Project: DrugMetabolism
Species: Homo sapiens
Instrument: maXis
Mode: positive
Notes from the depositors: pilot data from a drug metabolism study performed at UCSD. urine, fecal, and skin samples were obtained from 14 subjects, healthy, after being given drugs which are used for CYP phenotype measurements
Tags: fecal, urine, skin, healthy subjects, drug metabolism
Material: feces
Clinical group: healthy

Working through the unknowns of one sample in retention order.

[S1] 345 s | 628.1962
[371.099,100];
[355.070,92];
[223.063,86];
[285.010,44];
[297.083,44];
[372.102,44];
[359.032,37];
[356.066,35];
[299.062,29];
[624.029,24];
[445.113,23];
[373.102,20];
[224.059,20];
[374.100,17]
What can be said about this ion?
Reads as siloxane background ion. (p = 0.95)

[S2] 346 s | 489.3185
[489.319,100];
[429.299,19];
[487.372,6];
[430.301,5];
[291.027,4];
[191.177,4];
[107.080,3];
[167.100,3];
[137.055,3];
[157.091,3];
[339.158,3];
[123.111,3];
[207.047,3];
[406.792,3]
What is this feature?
Tentative composition C27H46NaO6+.

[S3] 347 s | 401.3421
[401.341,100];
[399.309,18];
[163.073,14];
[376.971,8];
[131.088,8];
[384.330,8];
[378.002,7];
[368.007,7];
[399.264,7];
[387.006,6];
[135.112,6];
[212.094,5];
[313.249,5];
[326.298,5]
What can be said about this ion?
Tentative composition C27H45O2+.

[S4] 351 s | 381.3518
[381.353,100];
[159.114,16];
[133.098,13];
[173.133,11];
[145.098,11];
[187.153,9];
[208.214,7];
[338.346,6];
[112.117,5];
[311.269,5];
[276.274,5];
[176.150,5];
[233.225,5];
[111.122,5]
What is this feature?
Tentative composition C28H45+. A better scan would help confirm this.

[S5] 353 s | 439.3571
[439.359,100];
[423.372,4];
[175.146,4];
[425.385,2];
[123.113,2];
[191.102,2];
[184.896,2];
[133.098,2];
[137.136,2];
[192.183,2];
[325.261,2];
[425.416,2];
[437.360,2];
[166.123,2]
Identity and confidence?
Tentative composition C30H47O2+.

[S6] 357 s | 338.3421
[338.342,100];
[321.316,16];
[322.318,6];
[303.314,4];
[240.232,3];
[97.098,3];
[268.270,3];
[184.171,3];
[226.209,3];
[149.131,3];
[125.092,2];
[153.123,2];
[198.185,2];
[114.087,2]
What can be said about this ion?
Likely the lipid FA 22:1 amide (C22H43NO, [M+H]+).

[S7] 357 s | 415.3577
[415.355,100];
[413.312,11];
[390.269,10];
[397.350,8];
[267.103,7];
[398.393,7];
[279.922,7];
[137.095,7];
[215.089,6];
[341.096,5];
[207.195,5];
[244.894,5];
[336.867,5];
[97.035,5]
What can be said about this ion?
Tentative composition C28H47O2+. A better scan would help confirm this.

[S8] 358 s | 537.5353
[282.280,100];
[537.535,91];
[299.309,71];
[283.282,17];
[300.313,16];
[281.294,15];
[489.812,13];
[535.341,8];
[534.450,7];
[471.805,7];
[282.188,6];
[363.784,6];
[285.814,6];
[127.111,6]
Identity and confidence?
Tentative composition C34H69N2O2+.
